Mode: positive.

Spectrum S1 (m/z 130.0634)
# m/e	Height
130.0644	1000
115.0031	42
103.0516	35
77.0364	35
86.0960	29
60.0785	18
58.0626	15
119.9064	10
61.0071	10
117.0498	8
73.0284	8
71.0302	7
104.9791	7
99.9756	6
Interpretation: Ion formula C9H8N+; adduct and structure open. This scan alone may not settle the call. tR 1.3 min.

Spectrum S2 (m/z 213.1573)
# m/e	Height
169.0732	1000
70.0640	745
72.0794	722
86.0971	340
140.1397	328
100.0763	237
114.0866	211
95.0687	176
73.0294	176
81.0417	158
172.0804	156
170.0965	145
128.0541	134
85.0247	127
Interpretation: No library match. No formula scored well. Fragments with one fitting formula: 86.0971 C5H12N+, 72.0794 C4H10N+, 70.0640 C4H8N+. Commonly read as 86.0971 (leucine or isoleucine immonium), 70.0640 (proline immonium), though other structures fit. tR 1.3 min.

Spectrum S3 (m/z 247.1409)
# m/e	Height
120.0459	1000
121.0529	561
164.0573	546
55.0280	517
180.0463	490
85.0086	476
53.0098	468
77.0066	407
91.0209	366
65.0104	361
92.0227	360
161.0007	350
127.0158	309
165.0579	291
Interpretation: Best ion formula, uncertain: C14H19N2O2+. This scan alone may not settle the call. Some main peaks are unassigned, so the spectrum may be mixed. tR 1.4 min.

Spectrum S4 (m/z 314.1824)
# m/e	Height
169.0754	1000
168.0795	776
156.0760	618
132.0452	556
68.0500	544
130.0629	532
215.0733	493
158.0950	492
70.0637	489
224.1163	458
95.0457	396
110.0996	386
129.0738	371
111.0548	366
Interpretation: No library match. No formula scored well. Fragments with one fitting formula: 70.0637 C4H8N+, 68.0500 C4H6N+. Commonly read as 70.0637 (proline immonium), though other structures fit. tR 1.4 min.

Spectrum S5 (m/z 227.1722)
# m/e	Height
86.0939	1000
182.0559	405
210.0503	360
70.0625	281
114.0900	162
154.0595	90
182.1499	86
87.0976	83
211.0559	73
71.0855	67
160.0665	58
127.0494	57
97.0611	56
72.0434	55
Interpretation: Ion formula C12H23N2O2+; adduct and structure open. This scan alone may not settle the call. Some main peaks are unassigned, so the spectrum may be mixed. tR 1.5 min.

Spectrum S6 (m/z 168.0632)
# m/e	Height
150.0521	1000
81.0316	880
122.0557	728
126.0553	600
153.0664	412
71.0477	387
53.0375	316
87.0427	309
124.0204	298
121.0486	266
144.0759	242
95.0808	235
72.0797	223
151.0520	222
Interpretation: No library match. No formula scored well. Mass differences fit H2O to 150.0521. Fragments with one fitting formula: 87.0427 C4H7O2+, 72.0797 C4H10N+. tR 1.6 min.

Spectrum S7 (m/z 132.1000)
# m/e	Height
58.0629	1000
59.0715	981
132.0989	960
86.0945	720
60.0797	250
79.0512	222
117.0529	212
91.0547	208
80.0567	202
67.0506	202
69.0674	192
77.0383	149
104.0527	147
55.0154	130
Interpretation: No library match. No formula scored well. Mass differences fit CH2O2 to 86.0945. Fragments with one fitting formula: 60.0797 C3H10N+. tR 1.6 min.

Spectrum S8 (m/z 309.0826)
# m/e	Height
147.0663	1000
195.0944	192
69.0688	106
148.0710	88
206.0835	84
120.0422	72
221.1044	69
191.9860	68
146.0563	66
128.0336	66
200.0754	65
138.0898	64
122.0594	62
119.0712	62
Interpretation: Best ion formula, uncertain: C17H13N2O4+. This scan alone may not settle the call. tR 1.6 min.

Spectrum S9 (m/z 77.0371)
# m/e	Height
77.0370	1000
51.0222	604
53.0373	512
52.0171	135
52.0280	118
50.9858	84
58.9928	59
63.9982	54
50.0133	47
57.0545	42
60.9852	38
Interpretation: Best ion formula, uncertain: C6H5+. tR 1.7 min.

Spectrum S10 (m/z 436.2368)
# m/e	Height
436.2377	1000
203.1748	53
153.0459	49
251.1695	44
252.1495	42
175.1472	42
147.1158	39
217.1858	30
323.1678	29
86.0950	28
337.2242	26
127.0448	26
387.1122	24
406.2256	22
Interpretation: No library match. No formula scored well. Mass differences fit CH2O to 406.2256. Fragments with one fitting formula: 86.0950 C5H12N+. Commonly read as 86.0950 (leucine or isoleucine immonium), though other structures fit. tR 1.7 min.

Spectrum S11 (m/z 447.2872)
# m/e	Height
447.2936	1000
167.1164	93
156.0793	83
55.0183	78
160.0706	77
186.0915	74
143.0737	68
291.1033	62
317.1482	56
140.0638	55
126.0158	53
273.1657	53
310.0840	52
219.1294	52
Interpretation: Best ion formula, uncertain: C21H44NaO8+. This ion alone may not settle the call. tR 1.7 min.

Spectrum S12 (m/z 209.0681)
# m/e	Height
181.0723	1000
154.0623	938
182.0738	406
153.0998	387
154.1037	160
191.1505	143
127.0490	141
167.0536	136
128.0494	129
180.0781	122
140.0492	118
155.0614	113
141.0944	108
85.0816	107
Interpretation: Best ion formula, uncertain: C13H9N2O+. This scan alone may not settle the call. Some main peaks are unassigned, so the spectrum may be mixed. tR 1.8 min.

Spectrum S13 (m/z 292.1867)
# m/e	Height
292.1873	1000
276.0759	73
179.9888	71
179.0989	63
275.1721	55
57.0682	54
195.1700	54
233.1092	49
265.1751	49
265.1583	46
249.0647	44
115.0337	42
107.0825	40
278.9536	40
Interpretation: Best ion formula, uncertain: C17H26NO3+. This scan alone may not settle the call. tR 1.8 min.

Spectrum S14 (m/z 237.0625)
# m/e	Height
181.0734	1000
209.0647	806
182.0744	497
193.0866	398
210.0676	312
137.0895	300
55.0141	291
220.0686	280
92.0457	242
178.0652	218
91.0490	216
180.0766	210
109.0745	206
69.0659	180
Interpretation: Ion formula C14H9N2O2+; adduct and structure open. This scan alone may not settle the call. Some main peaks are unassigned, so the spectrum may be mixed. tR 1.8 min.

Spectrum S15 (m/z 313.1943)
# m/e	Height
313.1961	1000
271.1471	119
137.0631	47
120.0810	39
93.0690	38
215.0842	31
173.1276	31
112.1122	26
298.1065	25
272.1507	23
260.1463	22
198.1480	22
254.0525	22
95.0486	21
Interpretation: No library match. Candidate ion formulas, none certain: C16H29N2O2S+ 0.10. Mass differences fit C3H6 to 271.1471. Fragments with one fitting formula: 120.0810 C8H10N+, 112.1122 C7H14N+. Commonly read as 120.0810 (phenylalanine immonium), though other structures fit. tR 1.8 min.

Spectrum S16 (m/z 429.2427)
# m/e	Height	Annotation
237.1116	1000	C13H17O4+
209.1152	360	C12H17O3+
411.2348	319	C22H35O7+ (H2O lost)
238.1119	270
293.1740	176	C17H25O4+
294.1741	153
139.0961	74
341.0179	69
141.0875	67
331.0757	66
275.1302	66
177.0948	58
249.1071	56
293.0667	54
Interpretation: Ion C22H37O8+, likely [M+H]+ of C22H36O8; structure open. This scan alone may not settle the call. Confidence 0.80. tR 1.8 min.

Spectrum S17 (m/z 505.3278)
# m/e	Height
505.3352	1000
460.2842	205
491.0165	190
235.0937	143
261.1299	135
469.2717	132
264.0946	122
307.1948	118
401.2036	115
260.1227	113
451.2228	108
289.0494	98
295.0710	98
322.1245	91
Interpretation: Best ion formula, uncertain: C24H50NaO9+. This ion alone may not settle the call. tR 1.8 min.

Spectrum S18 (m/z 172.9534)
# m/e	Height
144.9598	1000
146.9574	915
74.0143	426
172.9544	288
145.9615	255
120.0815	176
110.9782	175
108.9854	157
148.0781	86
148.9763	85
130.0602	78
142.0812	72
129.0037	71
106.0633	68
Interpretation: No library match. No formula scored well. Mass differences fit CO to 144.9598. tR 1.9 min.

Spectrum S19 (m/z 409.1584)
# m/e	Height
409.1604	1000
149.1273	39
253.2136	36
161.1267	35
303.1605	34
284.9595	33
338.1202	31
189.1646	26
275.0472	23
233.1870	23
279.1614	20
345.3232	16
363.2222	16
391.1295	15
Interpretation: Best ion formula, uncertain: C22H26NaO6+. This scan alone may not settle the call. tR 1.9 min.

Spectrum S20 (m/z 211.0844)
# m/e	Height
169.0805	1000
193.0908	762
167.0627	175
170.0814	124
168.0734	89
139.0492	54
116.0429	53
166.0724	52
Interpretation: Ion formula C13H11N2O+; adduct and structure open. This scan alone may not settle the call. tR 2.0 min.

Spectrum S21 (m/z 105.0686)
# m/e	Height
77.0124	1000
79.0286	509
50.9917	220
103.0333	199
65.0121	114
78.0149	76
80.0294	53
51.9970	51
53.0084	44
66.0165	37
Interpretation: Ion formula C8H9+; adduct and structure open. This scan alone may not settle the call. Some main peaks are unassigned, so the spectrum may be mixed. tR 2.0 min.

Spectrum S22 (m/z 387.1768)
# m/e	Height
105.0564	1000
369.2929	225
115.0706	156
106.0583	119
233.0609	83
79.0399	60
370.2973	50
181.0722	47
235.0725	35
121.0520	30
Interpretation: Ion formula C22H27O6+; adduct and structure open. This scan alone may not settle the call. Some main peaks are unassigned, so the spectrum may be mixed. tR 2.0 min.

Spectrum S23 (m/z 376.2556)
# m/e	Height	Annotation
57.0694	1000	C4H9+
292.2002	121	C16H26N3O2+ (C5H8O lost)
209.1307	103
125.0740	81
210.0924	73
221.1202	55
124.0875	51	C6H10N3+
95.0833	50
55.0559	48
162.0820	46
208.1491	45
126.0540	43	C6H8NO2+
293.2023	42
343.2302	35
Interpretation: Tentatively CC(C)(C)C(=O)Nc1cc(NC(=O)C(C)(C)C)cc(NC(=O)C(C)(C)C)c1 (C21H33N3O3, [M+H]+). This scan alone may not settle the call. Confidence 0.60. tR 2.1 min.
Chance of each structure for C21H33N3O3 [M+H]+: 0.60 CC(C)(C)C(=O)Nc1cc(NC(=O)C(C)(C)C)cc(NC(=O)C(C)(C)C)c1; 0.40 not listed

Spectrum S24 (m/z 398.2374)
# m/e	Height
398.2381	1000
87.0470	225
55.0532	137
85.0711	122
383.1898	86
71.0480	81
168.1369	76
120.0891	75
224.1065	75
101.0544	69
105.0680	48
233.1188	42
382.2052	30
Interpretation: Best ion formula, uncertain: C21H33N3NaO3+. This ion alone may not settle the call. tR 2.1 min.

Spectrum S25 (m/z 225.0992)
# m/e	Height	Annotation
206.0835	1000
205.0779	386
169.0738	382	C11H9N2+ (C3H4O lost)
207.0880	372
168.0683	360
116.0486	187	C8H6N+
127.0532	171	C10H7+ (C4H6N2O lost)
115.0579	158
81.0383	143
152.0634	116
192.0643	114
182.0834	105
180.0686	104
170.0800	90
Interpretation: Ion formula C14H13N2O+; adduct and structure open. This scan alone may not settle the call. Confidence 0.95. tR 2.1 min.

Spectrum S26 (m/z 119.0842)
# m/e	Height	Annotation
91.0543	1000	C7H7+ (C2H4 lost)
65.0393	750	C5H5+ (C4H6 lost)
77.0373	527	C6H5+ (C3H6 lost)
119.0837	251	C9H11+ (precursor)
92.0478	231
103.0555	210	C8H7+ (CH4 lost)
104.0615	192
115.0598	148
78.0446	109
100.9366	109
60.0774	108
79.0536	99	C6H7+ (C3H4 lost)
93.0697	99	C7H9+ (C2H2 lost)
105.0686	98	C8H9+ (CH2 lost)
Interpretation: Ion formula C9H11+; adduct and structure open. This scan alone may not settle the call. Confidence 0.95. tR 2.1 min.

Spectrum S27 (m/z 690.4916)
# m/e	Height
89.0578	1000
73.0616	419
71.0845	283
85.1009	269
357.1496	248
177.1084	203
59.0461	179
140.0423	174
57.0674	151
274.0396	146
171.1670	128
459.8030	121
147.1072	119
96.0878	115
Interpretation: Ion formula C33H72NO13+; adduct and structure open. This scan alone may not settle the call. tR 2.2 min.

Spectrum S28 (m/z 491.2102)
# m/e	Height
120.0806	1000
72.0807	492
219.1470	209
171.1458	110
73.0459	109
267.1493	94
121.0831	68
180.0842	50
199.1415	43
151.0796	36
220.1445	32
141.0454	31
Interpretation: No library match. No formula scored well. Fragments with one fitting formula: 120.0806 C8H10N+, 72.0807 C4H10N+. Commonly read as 120.0806 (phenylalanine immonium), though other structures fit. tR 2.2 min.

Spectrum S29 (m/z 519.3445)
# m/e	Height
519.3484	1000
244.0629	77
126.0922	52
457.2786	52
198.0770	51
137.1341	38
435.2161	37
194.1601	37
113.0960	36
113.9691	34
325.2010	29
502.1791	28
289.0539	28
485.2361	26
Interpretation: Best ion formula, uncertain: C25H52NaO9+. This ion alone may not settle the call. tR 2.2 min.

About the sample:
Sample origin: Antarctic bacteria
MS platform: Agilent QTOF
Medium: R2YE
Treatment: untreated control
Study: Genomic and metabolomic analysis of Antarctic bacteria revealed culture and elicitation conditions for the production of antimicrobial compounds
